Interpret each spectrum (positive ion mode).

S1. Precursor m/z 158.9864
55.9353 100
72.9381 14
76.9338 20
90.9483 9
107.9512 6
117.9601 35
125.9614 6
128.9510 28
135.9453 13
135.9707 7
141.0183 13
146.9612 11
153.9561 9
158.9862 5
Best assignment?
Likely inorganic or metal-containing ion. Observed at 941 s.

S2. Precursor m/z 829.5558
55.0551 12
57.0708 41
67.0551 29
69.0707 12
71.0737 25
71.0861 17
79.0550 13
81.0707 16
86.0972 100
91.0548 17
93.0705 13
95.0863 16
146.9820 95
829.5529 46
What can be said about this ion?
Tentatively the lipid PC 38:6 (C46H80NO8P, [M+Na]+). What was isolated is the M+1 isotope of that ion. Observed at 869 s.

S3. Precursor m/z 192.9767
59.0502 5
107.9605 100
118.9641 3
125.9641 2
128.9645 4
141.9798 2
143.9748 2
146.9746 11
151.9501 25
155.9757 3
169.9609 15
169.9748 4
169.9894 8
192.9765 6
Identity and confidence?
Likely inorganic or metal-containing ion. Observed at 951 s.

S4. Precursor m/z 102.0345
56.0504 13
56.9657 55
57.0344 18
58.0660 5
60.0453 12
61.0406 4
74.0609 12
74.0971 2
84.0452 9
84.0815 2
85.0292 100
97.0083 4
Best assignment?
No annotation. Observed at 983 s.

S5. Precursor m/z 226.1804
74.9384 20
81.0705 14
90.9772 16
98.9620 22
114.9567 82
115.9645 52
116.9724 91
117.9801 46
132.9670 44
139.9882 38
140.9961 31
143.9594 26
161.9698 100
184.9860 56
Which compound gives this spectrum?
Best ion formula, uncertain: C13H24NO2+. The call may need more than this one scan. Some main peaks are unassigned, so the spectrum may be mixed. Observed at 870 s.

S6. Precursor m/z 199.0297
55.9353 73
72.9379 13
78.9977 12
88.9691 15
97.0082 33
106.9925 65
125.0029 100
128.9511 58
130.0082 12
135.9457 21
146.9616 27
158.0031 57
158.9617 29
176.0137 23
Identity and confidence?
Likely inorganic or metal-containing ion. Observed at 940 s.

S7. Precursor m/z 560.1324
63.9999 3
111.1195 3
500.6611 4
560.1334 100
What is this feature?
Best ion formula, uncertain: C28H22F4NO7+. Observed at 864 s.

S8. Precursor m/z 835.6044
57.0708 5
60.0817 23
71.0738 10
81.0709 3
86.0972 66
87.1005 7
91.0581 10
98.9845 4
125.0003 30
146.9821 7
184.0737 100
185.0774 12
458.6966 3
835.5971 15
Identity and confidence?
Lipid PC 40:6 (C48H84NO8P, [M+H]+); chains and positions are not fixed. What was isolated is the M+1 isotope of that ion. Observed at 907 s.

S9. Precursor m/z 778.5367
55.0552 25 C4H7+
57.0709 30 C4H9+
67.0551 48 C5H7+
69.0709 17 C5H9+
71.0738 17
79.0551 14 C6H7+
81.0707 36 C6H9+
83.0865 14 C6H11+
86.0972 100 C5H12N+
91.0587 34
93.0707 18 C7H9+
95.0861 23 C7H11+
146.9821 95 C2H5NaO4P+
778.5386 57 precursor
Annotation?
Best ion formula, uncertain: C42H78NNaO8P+. Class: Glycerophospholipids. Observed at 869 s.

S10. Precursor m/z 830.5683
55.0552 14 C4H7+
57.0708 13 C4H9+
60.0817 9 C3H10N+
67.0551 17 C5H7+
69.0708 12 C5H9+
71.0738 20
81.0708 18 C6H9+
86.0972 100 C5H12N+
91.0550 13 C7H7+
95.0862 14 C7H11+
125.0004 14
146.9821 58 C2H5NaO4P+
184.0738 44
830.5674 23 precursor
Annotation?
Likely the lipid PC 38:5 (C46H82NO8P, [M+Na]+). Observed at 932 s.

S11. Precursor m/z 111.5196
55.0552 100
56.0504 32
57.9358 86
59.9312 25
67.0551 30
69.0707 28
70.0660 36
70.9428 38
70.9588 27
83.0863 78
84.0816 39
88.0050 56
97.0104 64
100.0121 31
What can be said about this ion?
No annotation. Observed at 947 s.

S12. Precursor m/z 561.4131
101.9437 2
204.1895 3
339.2509 25 C18H36NaO4+
561.4141 100 precursor
Which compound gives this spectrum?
Best ion formula, uncertain: C32H58NaO6+. Observed at 859 s.

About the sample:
Source: Mus musculus domesticus
Instrument: Q Exactive
Material: serum
Data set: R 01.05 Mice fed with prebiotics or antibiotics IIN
